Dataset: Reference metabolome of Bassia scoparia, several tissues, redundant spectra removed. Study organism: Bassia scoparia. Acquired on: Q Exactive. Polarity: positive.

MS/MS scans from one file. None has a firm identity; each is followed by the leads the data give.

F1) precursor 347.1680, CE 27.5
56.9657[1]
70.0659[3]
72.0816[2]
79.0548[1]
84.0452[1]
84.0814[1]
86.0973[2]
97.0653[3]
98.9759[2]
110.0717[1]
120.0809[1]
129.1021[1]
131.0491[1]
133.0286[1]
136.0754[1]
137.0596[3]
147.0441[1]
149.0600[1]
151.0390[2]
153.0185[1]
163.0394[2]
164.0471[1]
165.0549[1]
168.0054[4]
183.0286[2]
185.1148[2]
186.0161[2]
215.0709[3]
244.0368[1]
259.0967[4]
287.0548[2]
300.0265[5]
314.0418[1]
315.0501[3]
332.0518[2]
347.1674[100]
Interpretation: Neutral losses: C6H10O5 to 185.1148. Fragments with one fitting formula: 129.1021 C6H13N2O+, 120.0809 C8H10N+, 110.0717 C5H8N3+, 97.0653 C6H9O+, 84.0814 C5H10N+, 79.0548 C6H7+. Possible markers: 120.0809 (phenylalanine immonium), 110.0717 (histidine immonium), 84.0814 (lysine or pipecolate immonium). No formula scored well. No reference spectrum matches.

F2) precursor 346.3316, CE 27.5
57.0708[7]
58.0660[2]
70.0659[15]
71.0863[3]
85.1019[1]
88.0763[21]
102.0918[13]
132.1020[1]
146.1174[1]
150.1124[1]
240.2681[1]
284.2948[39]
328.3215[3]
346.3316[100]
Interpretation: Tentatively 2-[2-(2-hydroxyethoxy)ethyl-tetradecylamino]ethanol, CCCCCCCCCCCCCCN(CCO)CCOCCO or a related isomer (C20H43NO3, [M+H]+). (p = 0.54).
Fragment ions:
  346.3316: C20H44NO3+ precursor
  328.3215: C20H42NO2+ loss of H2O
  284.2948: C18H38NO+ loss of C2H6O2
  102.0918: C5H12NO+
  88.0763: C4H10NO+
  71.0863: C5H11+
  70.0659: C4H8N+
  58.0660: C3H8N+
  57.0708: C4H9+
Ranked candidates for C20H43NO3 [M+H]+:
  2-[2-(2-hydroxyethoxy)ethyl-tetradecylamino]ethanol, CCCCCCCCCCCCCCN(CCO)CCOCCO, p=54%
  none of these, p=46%

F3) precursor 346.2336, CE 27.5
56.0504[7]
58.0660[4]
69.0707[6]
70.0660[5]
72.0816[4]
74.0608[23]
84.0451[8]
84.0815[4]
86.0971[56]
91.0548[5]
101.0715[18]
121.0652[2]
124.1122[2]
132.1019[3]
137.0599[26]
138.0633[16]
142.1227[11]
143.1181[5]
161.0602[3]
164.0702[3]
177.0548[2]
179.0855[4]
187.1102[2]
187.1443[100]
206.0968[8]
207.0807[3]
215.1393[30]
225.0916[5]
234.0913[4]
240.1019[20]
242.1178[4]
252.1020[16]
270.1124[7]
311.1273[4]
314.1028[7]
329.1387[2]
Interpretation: Tentatively Thr-Leu-Ile, CCC(C)C(NC(=O)C(CC(C)C)NC(=O)C(N)C(C)O)C(=O)O or a related isomer (C16H31N3O5, [M+H]+). Class: Polypeptides. (p = 0.52).
Fragment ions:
  215.1393: C10H19N2O3+
  187.1443: C9H19N2O2+
  179.0855: C14H11+
  143.1181: C7H15N2O+
  142.1227: C8H16NO+
  137.0599: C8H9O2+
  101.0715: C4H9N2O+
  91.0548: C7H7+
  86.0971: C5H12N+
  84.0815: C5H10N+
  84.0451: C4H6NO+
  74.0608: C3H8NO+
  72.0816: C4H10N+
  70.0660: C4H8N+
  69.0707: C5H9+
  56.0504: C3H6N+
Ranked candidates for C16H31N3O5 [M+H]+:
  Thr-Ile-Ile, CCC(C)C(NC(=O)C(NC(=O)C(N)C(C)O)C(C)CC)C(=O)O, p=13%
  Thr-Ile-Leu, CCC(C)C(NC(=O)C(N)C(C)O)C(=O)NC(CC(C)C)C(=O)O, p=7%
  Thr-Leu-Ile, CCC(C)C(NC(=O)C(CC(C)C)NC(=O)C(N)C(C)O)C(=O)O, p=5%
  none of these, p=75%

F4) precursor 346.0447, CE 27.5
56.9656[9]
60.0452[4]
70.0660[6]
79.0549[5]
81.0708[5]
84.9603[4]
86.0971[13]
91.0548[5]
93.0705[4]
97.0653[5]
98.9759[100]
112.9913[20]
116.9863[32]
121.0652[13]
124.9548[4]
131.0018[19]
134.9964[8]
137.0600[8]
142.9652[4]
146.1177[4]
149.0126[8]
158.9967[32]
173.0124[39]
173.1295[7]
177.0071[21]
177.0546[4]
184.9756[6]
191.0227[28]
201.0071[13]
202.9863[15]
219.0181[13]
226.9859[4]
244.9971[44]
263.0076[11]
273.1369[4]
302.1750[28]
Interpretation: Likely metal adduct ion. (p = 0.80)

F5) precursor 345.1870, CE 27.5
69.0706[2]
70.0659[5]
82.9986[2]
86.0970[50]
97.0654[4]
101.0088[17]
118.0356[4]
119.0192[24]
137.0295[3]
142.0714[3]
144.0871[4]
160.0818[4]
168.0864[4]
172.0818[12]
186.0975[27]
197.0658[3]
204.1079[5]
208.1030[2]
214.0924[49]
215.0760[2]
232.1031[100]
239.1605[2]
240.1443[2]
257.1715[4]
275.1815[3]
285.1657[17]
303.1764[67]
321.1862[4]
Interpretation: Neutral losses: C2H2O to 303.1764, C2H4O2 to 285.1657. Fragments with one fitting formula: 86.0970 C5H12N+. Possible markers: 86.0970 (leucine or isoleucine immonium). No formula scored well. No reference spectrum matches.

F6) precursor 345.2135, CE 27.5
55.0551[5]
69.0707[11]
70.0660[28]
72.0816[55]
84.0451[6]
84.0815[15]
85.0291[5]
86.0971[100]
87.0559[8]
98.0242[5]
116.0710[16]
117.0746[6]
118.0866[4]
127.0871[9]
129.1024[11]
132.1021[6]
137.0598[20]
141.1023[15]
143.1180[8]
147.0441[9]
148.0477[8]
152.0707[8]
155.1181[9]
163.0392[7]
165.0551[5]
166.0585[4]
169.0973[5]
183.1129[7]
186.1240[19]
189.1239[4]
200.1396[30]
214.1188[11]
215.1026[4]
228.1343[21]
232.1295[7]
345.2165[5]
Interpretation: Tentatively Asn-Val-Ile, CCC(C)C(NC(=O)C(NC(=O)C(N)CC(N)=O)C(C)C)C(=O)O or a related isomer (C15H28N4O5, [M+H]+). (p = 0.51).
Fragment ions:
  345.2165: C15H29N4O5+ precursor
  232.1295: C9H18N3O4+
  228.1343: C10H18N3O3+
  214.1188: C9H16N3O3+
  200.1396: C9H18N3O2+
  189.1239: C8H17N2O3+
  186.1240: C8H16N3O2+
  183.1129: C9H15N2O2+
  169.0973: C8H13N2O2+
  165.0551: C9H9O3+
  163.0392: C9H7O3+
  155.1181: C8H15N2O+
  152.0707: C8H10NO2+
  147.0441: C9H7O2+
  143.1180: C7H15N2O+
  141.1023: C7H13N2O+
  137.0598: C8H9O2+
  132.1021: C6H14NO2+
  129.1024: C6H13N2O+
  127.0871: C6H11N2O+
  118.0866: C5H12NO2+
  116.0710: C5H10NO2+
  98.0242: C4H4NO2+
  87.0559: C3H7N2O+
  86.0971: C5H12N+
  85.0291: C4H5O2+
  84.0815: C5H10N+
  84.0451: C4H6NO+
  72.0816: C4H10N+
  70.0660: C4H8N+
  69.0707: C5H9+
  55.0551: C4H7+

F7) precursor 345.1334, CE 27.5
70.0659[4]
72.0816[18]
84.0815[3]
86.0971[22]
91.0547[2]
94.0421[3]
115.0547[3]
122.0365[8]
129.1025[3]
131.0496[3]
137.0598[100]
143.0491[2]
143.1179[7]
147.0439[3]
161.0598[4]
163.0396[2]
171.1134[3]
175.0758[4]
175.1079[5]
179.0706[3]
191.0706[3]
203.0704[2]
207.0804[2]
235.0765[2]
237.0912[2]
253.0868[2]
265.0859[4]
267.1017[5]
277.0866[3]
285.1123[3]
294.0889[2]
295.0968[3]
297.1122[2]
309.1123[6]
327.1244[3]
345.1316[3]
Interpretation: Fragments with one fitting formula: 143.1179 C7H15N2O+, 86.0971 C5H12N+. Possible markers: 86.0971 (leucine or isoleucine immonium). No formula scored well. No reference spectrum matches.

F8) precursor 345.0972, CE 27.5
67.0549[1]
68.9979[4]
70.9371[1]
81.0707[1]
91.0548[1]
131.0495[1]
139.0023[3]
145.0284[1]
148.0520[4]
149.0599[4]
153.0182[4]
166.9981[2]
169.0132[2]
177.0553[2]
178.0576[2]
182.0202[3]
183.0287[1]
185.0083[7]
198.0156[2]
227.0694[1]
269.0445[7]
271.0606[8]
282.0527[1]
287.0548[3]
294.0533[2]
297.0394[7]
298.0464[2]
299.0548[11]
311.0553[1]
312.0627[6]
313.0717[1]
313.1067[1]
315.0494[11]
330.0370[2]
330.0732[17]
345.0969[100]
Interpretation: Tentatively COc1cc2occ(-c3cccc(O)c3OC)c(=O)c2c(OC)c1O or a related isomer (C18H16O7, [M+H]+). (p = 0.50).
Fragment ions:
  345.0969: C18H17O7+ precursor
  330.0732: C17H14O7+•
  313.0717: C17H13O6+ loss of CH4O
  312.0627: C17H12O6+•
  311.0553: C17H11O6+ loss of CH6O
  299.0548: C16H11O6+ loss of C2H6O
  297.0394: C16H9O6+ loss of C2H8O
  287.0548: C15H11O6+ loss of C3H6O
  271.0606: C15H11O5+ loss of C3H6O2
  269.0445: C15H9O5+ loss of C3H8O2
  198.0156: C8H6O6+•
  185.0083: C7H5O6+
  183.0287: C8H7O5+
  177.0553: C10H9O3+
  169.0132: C7H5O5+
  153.0182: C7H5O4+
  149.0599: C9H9O2+
  148.0520: C9H8O2+•
  145.0284: C9H5O2+
  131.0495: C9H7O+
  91.0548: C7H7+
  81.0707: C6H9+
  68.9979: C3HO2+
  67.0549: C5H7+

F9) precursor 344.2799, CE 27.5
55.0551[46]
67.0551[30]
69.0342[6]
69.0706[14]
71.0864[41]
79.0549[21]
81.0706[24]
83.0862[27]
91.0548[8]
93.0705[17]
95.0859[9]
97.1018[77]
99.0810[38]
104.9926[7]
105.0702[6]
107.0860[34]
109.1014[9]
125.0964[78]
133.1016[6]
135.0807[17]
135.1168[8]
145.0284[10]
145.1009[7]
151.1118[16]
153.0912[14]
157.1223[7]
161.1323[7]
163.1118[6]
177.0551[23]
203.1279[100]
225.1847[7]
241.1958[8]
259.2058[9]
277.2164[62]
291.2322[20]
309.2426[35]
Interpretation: Ion C19H38NO4+, likely [M+NH4]+ of C19H34O4; structure open. Class: Fatty Acyls. (p = 0.89).
Fragment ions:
  309.2426: C19H33O3+ loss of H2O + NH3
  291.2322: C19H31O2+ loss of 2 H2O + NH3
  277.2164: C18H29O2+ loss of CH9NO2
  259.2058: C18H27O+ loss of CH11NO3
  241.1958: C18H25+
  225.1847: C14H25O2+
  203.1279: C10H19O4+
  163.1118: C11H15O+
  161.1323: C12H17+
  157.1223: C9H17O2+
  153.0912: C9H13O2+
  151.1118: C10H15O+
  145.1009: C11H13+
  135.1168: C10H15+
  135.0807: C9H11O+
  133.1016: C10H13+
  125.0964: C8H13O+
  109.1014: C8H13+
  107.0860: C8H11+
  105.0702: C8H9+
  99.0810: C6H11O+
  97.1018: C7H13+
  95.0859: C7H11+
  93.0705: C7H9+
  91.0548: C7H7+
  83.0862: C6H11+
  81.0706: C6H9+
  79.0549: C6H7+
  71.0864: C5H11+
  69.0706: C5H9+
  69.0342: C4H5O+
  67.0551: C5H7+
  55.0551: C4H7+

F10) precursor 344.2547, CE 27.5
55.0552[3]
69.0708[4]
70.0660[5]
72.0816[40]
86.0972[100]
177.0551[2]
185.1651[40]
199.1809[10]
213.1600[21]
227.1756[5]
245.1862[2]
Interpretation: Tentatively Val-Leu-Ile, CCC(C)C(NC(=O)C(CC(C)C)NC(=O)C(N)C(C)C)C(=O)O or a related isomer (C17H33N3O4, [M+H]+). Class: Polypeptides. (p = 0.51).
Fragment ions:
  227.1756: C12H23N2O2+
  213.1600: C11H21N2O2+
  199.1809: C11H23N2O+
  185.1651: C10H21N2O+
  86.0972: C5H12N+
  72.0816: C4H10N+
  70.0660: C4H8N+
  69.0708: C5H9+

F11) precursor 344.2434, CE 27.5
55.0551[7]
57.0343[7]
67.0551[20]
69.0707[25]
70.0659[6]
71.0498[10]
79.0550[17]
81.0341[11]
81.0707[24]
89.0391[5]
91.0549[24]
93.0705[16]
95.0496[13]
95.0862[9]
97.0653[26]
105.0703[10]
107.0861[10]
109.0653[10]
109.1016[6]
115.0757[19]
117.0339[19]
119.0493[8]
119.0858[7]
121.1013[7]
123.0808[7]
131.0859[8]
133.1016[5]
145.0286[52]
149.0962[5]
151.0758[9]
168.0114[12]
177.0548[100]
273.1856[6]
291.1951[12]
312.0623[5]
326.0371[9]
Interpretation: Ion formula probably C18H34NO5+. (p = 0.78).
Fragment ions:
  291.1951: C18H27O3+ loss of 2 H2O + NH3
  273.1856: C18H25O2+ loss of H9NO3
  177.0548: C10H9O3+
  151.0758: C9H11O2+
  149.0962: C10H13O+
  145.0286: C9H5O2+
  133.1016: C10H13+
  131.0859: C10H11+
  123.0808: C8H11O+
  121.1013: C9H13+
  119.0858: C9H11+
  119.0493: C8H7O+
  117.0339: C8H5O+
  115.0757: C6H11O2+
  109.1016: C8H13+
  109.0653: C7H9O+
  107.0861: C8H11+
  105.0703: C8H9+
  97.0653: C6H9O+
  95.0862: C7H11+
  95.0496: C6H7O+
  93.0705: C7H9+
  91.0549: C7H7+
  89.0391: C7H5+
  81.0707: C6H9+
  81.0341: C5H5O+
  79.0550: C6H7+
  71.0498: C4H7O+
  70.0659: C4H8N+
  69.0707: C5H9+
  67.0551: C5H7+
  57.0343: C3H5O+
  55.0551: C4H7+

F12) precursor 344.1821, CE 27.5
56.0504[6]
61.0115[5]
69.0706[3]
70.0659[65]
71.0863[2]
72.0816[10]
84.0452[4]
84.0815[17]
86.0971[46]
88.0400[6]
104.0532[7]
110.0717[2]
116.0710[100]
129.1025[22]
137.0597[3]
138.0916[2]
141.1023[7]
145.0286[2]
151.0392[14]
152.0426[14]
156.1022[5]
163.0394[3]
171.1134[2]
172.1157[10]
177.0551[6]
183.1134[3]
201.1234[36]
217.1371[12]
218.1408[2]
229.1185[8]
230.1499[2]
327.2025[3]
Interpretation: Tentatively Asp-Leu-Pro, CC(C)CC(NC(=O)C(N)CC(=O)O)C(=O)N1CCCC1C(=O)O or a related isomer (C15H25N3O6, [M+H]+). Class: Carboxylic acids and derivatives. (p = 0.50).
Fragment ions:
  229.1185: C10H17N2O4+
  201.1234: C9H17N2O3+
  177.0551: C10H9O3+
  156.1022: C8H14NO2+
  151.0392: C8H7O3+
  141.1023: C7H13N2O+
  129.1025: C6H13N2O+
  116.0710: C5H10NO2+
  88.0400: C3H6NO2+
  86.0971: C5H12N+
  84.0815: C5H10N+
  84.0452: C4H6NO+
  72.0816: C4H10N+
  70.0659: C4H8N+
  56.0504: C3H6N+
Ranked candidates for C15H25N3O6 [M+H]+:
  Asp-Ile-Pro, CCC(C)C(NC(=O)C(N)CC(=O)O)C(=O)N1CCCC1C(=O)O, p=6%
  Asp-Leu-Pro, CC(C)CC(NC(=O)C(N)CC(=O)O)C(=O)N1CCCC1C(=O)O, p=4%
  none of these, p=90%

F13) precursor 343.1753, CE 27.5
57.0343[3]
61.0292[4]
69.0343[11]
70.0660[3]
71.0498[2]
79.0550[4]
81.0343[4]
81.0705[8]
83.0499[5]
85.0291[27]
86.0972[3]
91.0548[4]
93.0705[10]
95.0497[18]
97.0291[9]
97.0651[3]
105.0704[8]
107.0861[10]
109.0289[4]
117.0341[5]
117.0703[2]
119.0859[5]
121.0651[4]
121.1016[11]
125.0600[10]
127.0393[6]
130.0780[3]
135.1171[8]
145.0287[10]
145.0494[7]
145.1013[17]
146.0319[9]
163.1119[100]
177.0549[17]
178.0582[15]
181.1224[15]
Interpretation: Ion C17H27O7+, likely [M+H]+ of C17H26O7; structure open. (p = 0.74).
Fragment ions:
  181.1224: C11H17O2+
  177.0549: C10H9O3+
  163.1119: C11H15O+
  145.1013: C11H13+
  145.0494: C6H9O4+
  145.0287: C9H5O2+
  135.1171: C10H15+
  127.0393: C6H7O3+
  125.0600: C7H9O2+
  121.1016: C9H13+
  119.0859: C9H11+
  117.0341: C8H5O+
  107.0861: C8H11+
  105.0704: C8H9+
  97.0291: C5H5O2+
  95.0497: C6H7O+
  93.0705: C7H9+
  91.0548: C7H7+
  85.0291: C4H5O2+
  83.0499: C5H7O+
  81.0705: C6H9+
  69.0343: C4H5O+
  61.0292: C2H5O2+
Ranked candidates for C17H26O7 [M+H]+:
  Jasmolone glucoside, CCC=CCC1=C(C)C(OC2OC(CO)C(O)C(O)C2O)CC1=O, p=13%
  none of these, p=87%

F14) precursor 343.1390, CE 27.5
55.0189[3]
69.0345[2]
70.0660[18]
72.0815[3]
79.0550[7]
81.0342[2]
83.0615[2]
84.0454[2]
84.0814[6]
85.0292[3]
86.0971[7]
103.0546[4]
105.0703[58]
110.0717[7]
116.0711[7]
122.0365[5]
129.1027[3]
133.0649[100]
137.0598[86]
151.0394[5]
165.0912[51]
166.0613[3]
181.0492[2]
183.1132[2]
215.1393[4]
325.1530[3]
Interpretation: Fragments with one fitting formula: 116.0711 C5H10NO2+, 110.0717 C5H8N3+, 105.0703 C8H9+, 86.0971 C5H12N+, 84.0814 C5H10N+. No formula scored well. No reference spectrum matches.

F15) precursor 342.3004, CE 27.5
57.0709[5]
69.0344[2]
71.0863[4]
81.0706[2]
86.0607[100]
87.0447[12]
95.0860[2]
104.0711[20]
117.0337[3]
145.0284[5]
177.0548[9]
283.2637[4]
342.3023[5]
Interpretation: Tentatively GABA-C16:0, CCCCCCCCCCCCCCCC(=O)NCCCC(=O)O or a related isomer (C20H39NO3, [M+H]+). Class: Fatty Acyls. (p = 0.69).
Fragment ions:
  342.3023: C20H40NO3+ precursor
  104.0711: C4H10NO2+
  87.0447: C4H7O2+
  86.0607: C4H8NO+
  71.0863: C5H11+
  57.0709: C4H9+
Ranked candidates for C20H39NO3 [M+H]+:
  GABA-C16:0, CCCCCCCCCCCCCCCC(=O)NCCCC(=O)O, p=69%
  none of these, p=31%
